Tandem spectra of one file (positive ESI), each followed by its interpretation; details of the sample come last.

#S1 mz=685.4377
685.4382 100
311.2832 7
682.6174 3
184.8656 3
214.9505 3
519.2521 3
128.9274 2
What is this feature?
Composition C42H63NaO4P+; not identified further. This ion alone may not settle the call. RT = 390 s

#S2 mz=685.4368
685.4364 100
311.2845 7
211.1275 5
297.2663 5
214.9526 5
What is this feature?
Composition C42H63NaO4P+; not identified further. This ion alone may not settle the call. RT = 387 s

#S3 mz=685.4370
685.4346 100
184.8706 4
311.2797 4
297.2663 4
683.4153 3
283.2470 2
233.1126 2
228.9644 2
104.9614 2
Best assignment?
Tentative composition C42H63NaO4P+. A better scan would help confirm this. RT = 392 s

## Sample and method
Organism or sample type: Propionibacterium sp.
Acquired on: impact HD
Sample: extract: SPE HLB, 100% MeOH elution; medium: TSB; setting: human skin isolate; material: culture extract of skin isolate
Title: Human Skin Microbiome Isolates
Repository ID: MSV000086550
